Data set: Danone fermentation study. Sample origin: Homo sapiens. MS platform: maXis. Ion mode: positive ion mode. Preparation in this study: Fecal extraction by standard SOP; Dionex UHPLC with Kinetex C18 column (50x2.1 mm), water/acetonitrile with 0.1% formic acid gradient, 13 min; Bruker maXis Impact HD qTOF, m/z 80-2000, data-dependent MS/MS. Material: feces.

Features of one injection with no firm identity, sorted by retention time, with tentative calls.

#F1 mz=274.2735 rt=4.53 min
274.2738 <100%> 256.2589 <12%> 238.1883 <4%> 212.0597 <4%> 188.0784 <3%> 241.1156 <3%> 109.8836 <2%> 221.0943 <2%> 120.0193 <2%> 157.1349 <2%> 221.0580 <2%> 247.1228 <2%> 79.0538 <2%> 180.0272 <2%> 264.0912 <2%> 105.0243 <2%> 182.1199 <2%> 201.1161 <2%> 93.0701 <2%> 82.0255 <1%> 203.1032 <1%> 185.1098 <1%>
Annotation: Best ion formula, uncertain: C16H36NO2+.

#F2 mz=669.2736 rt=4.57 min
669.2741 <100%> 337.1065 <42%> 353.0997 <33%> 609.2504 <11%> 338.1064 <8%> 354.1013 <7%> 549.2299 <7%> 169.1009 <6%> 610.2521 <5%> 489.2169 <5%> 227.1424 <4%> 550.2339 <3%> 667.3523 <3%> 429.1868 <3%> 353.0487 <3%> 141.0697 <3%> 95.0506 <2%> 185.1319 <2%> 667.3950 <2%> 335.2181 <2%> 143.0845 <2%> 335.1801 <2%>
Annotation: Best ion formula, uncertain: C30H46NaO15+. A better scan would help confirm this.
Fragment ions: m/z 669.2741 C30H46NaO15+ precursor | m/z 609.2504 C28H42NaO13+ (loss of C2H4O2) | m/z 489.2169 C19H37O14+ (loss of C11H9NaO) | m/z 429.1868 C22H30NaO7+ | m/z 337.1065 C20H17O5+ | m/z 335.2181 C18H32NaO4+ | m/z 335.1801 C26H23+ | m/z 227.1424 C16H19O+ | m/z 185.1319 C14H17+ | m/z 169.1009 C13H13+ | m/z 143.0845 C11H11+ | m/z 141.0697 C11H9+

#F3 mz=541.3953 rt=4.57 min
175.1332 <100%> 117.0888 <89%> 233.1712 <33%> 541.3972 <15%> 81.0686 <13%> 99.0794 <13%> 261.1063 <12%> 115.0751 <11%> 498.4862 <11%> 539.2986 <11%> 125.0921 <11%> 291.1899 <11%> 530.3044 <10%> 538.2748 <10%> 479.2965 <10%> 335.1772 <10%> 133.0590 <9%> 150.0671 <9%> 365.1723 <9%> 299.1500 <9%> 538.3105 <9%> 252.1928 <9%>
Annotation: [M+H]+ of C27H56O10, probably PPG (9), CC(O)COC(C)COC(C)COC(C)COC(C)COC(C)COC(C)COC(C)COC(C)CO.

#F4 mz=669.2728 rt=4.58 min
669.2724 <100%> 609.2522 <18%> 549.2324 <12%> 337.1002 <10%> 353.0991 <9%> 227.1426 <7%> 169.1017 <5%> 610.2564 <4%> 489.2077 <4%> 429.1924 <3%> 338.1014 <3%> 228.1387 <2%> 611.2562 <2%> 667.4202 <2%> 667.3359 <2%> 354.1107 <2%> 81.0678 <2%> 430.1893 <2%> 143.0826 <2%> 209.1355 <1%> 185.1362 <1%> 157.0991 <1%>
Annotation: Best ion formula, uncertain: C30H46NaO15+. A better scan would help confirm this.
Fragment ions: m/z 669.2724 C30H46NaO15+ precursor | m/z 609.2522 C28H42NaO13+ (loss of C2H4O2) | m/z 489.2077 C24H34NaO9+ (loss of C6H12O6) | m/z 354.1107 C20H18O6+• | m/z 227.1426 C16H19O+ | m/z 169.1017 C13H13+

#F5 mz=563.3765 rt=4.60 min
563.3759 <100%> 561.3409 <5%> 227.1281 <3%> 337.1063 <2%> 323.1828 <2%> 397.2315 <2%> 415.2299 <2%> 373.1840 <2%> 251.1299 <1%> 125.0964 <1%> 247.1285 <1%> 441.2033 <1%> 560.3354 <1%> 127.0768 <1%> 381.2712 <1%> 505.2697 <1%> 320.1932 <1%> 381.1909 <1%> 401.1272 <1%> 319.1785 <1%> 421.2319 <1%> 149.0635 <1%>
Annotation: Composition C27H56NaO10+; not identified further. Another ion of the same compound would help confirm this.

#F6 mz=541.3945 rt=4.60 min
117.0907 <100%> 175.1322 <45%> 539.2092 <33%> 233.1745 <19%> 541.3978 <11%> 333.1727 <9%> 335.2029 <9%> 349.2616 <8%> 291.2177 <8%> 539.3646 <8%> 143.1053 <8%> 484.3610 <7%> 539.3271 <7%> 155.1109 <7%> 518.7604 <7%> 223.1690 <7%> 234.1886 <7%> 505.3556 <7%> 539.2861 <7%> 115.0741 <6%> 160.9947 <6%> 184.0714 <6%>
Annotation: [M+H]+ of C27H56O10, probably PPG (9), CC(O)COC(C)COC(C)COC(C)COC(C)COC(C)COC(C)COC(C)COC(C)CO. Likely class: Organooxygen compounds.
Fragment ions: m/z 541.3978 C27H57O10+ precursor | m/z 291.2177 C15H31O5+ | m/z 233.1745 C12H25O4+ | m/z 223.1690 C14H23O2+ | m/z 175.1322 C9H19O3+ | m/z 117.0907 C6H13O2+
Ranked candidates for C27H56O10 [M+H]+: PPG (9), CC(O)COC(C)COC(C)COC(C)COC(C)COC(C)COC(C)COC(C)COC(C)CO (0.83) | something else (0.17)

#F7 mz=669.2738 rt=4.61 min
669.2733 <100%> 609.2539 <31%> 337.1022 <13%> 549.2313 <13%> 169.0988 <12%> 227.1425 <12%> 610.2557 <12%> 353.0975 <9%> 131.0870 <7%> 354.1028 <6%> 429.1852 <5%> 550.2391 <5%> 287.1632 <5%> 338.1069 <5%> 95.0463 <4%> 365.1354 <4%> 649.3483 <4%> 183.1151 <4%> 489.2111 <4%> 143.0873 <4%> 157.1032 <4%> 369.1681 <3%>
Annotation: Best ion formula, uncertain: C30H46NaO15+. A better scan would help confirm this.
Fragment ions: m/z 669.2733 C30H46NaO15+ precursor | m/z 489.2111 C24H34NaO9+ (loss of C6H12O6) | m/z 369.1681 C20H26NaO5+ | m/z 227.1425 C16H19O+ | m/z 95.0463 C4H8NaO+

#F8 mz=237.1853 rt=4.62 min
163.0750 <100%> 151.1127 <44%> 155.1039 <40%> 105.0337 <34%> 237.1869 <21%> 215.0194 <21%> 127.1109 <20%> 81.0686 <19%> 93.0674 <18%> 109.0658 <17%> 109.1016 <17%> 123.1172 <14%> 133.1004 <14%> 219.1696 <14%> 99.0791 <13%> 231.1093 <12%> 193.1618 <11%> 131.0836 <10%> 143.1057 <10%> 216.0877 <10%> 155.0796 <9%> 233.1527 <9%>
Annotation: Composition C15H25O2+; not identified further. Some main peaks are unassigned, so the spectrum may be mixed.

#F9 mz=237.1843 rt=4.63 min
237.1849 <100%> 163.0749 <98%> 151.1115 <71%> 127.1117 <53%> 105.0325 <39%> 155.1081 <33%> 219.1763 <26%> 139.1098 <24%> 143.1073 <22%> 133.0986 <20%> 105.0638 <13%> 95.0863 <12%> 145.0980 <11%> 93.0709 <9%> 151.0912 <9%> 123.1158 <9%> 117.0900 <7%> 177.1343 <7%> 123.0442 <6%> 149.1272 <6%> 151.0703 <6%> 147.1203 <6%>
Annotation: Best ion formula, uncertain: C15H25O2+.

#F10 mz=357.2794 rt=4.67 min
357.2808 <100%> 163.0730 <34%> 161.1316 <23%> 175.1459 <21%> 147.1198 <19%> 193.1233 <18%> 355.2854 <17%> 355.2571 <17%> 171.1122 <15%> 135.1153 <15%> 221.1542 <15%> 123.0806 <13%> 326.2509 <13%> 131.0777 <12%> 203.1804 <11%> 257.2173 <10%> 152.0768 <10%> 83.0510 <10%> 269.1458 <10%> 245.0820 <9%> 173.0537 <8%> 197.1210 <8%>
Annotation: Best ion formula, uncertain: C24H37O2+.

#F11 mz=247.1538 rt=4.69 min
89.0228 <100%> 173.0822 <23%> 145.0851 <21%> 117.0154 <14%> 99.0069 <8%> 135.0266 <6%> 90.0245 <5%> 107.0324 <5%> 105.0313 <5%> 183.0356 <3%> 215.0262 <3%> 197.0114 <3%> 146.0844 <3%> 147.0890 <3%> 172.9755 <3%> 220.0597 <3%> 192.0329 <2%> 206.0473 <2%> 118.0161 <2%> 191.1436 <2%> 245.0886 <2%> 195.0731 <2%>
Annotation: C12H23O5+; most likely C12H22O5 as [M+H]+. No structure assigned. A better scan would help confirm this.
Fragment ions: m/z 145.0851 C7H13O3+ (loss of C5H10O2) | m/z 99.0069 C4H3O3+ (loss of C8H20O2) | m/z 89.0228 C3H5O3+ (loss of C9H18O2)
Ranked candidates for C12H22O5 [M+H]+: dibutyl (s)-malate, CCCCOC(=O)CC(O)C(=O)OCCCC (0.17) | butyl 2-(2-butoxy-2-oxoethoxy)acetate, CCCCOC(=O)COCC(=O)OCCCC (0.05) | something else (0.78)

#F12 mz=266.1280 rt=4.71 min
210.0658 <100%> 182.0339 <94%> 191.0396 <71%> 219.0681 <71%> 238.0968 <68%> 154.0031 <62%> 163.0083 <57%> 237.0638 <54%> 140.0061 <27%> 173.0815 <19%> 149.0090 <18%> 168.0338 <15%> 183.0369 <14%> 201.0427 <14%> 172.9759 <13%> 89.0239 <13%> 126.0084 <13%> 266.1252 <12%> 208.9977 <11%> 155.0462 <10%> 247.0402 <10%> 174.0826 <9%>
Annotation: Mass differences fit C2H4 to 238.0968, C4H8 to 210.0658. Fragments with one fitting formula: 89.0239 C3H5O3+. No confident formula. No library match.

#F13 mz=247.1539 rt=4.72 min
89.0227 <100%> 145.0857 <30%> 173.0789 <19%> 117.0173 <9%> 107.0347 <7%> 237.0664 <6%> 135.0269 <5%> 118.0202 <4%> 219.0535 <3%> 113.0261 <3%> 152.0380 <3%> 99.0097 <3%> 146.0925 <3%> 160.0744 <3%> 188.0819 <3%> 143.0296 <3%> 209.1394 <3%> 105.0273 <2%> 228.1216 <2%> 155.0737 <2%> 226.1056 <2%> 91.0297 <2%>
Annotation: Best ion formula, uncertain: C12H23O5+. A better scan would help confirm this.
Fragment ions: m/z 145.0857 C7H13O3+ (loss of C5H10O2) | m/z 117.0173 C4H5O4+ (loss of C8H18O) | m/z 107.0347 C3H7O4+ (loss of C9H16O) | m/z 89.0227 C3H5O3+ (loss of C9H18O2)
Ranked candidates for C12H22O5 [M+H]+: butyl 2-(2-butoxy-2-oxoethoxy)acetate, CCCCOC(=O)COCC(=O)OCCCC (0.21) | dibutyl (s)-malate, CCCCOC(=O)CC(O)C(=O)OCCCC (0.06) | something else (0.73)

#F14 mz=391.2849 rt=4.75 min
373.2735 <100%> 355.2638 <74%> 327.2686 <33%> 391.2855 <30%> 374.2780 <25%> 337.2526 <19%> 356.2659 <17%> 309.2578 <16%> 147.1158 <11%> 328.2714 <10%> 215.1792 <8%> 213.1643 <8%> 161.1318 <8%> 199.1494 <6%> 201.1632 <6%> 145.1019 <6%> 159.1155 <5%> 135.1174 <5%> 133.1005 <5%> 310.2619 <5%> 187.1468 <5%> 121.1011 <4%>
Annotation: Tentatively 12-Ketolithocholic acid, CC(CCC(=O)O)C1CCC2C3CCC4CC(O)CCC4(C)C3CC(=O)C12C (C24H38O4, [M+H]+). Likely class: Steroids and steroid derivatives.
Fragment ions: m/z 391.2855 C24H39O4+ precursor | m/z 373.2735 C24H37O3+ (loss of H2O) | m/z 355.2638 C24H35O2+ (loss of 2 H2O) | m/z 337.2526 C24H33O+ (loss of 3 H2O) | m/z 327.2686 C23H35O+ (loss of CH2O2 + H2O) | m/z 309.2578 C23H33+ (loss of CH6O4) | m/z 215.1792 C16H23+ (loss of C8H16O4) | m/z 213.1643 C16H21+ (loss of C8H18O4) | m/z 201.1632 C15H21+ (loss of C9H18O4) | m/z 187.1468 C14H19+ | m/z 161.1318 C12H17+ | m/z 147.1158 C11H15+ | m/z 145.1019 C11H13+ | m/z 135.1174 C10H15+ | m/z 133.1005 C10H13+ | m/z 121.1011 C9H13+
Ranked candidates for C24H38O4 [M+H]+: 12-Ketolithocholic acid, CC(CCC(=O)O)C1CCC2C3CCC4CC(O)CCC4(C)C3CC(=O)C12C (0.59) | CC(CCC(=O)O)C1CCC2C3CCC4CCCCC4(C)C3C(=O)C(O)C12C (0.07) | 3beta-Hydroxy-11-oxo-5beta-cholan-24-oic Acid, CC(CCC(=O)O)C1CCC2C3CCC4CC(O)CCC4(C)C3C(=O)CC12C (0.04) | 3a,7k-chenodeoxy-cholic-acid, CC(CCC(=O)O)C1CCC2C3C(=O)CC4CC(O)CCC4(C)C3CCC12C (0.04) | 7beta-Hydroxy-12-oxo-5beta-cholan-24-oic Acid, CC(CCC(=O)O)C1CCC2C3C(O)CC4CCCCC4(C)C3CC(=O)C12C (0.04) | something else (0.22)

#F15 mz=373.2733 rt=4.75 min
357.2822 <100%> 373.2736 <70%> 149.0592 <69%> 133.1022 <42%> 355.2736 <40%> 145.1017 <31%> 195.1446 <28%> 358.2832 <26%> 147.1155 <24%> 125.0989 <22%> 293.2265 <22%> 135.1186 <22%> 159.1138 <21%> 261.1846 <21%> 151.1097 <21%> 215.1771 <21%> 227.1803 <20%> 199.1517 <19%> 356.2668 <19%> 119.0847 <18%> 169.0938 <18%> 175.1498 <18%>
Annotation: Best ion formula, uncertain: C24H37O3+.
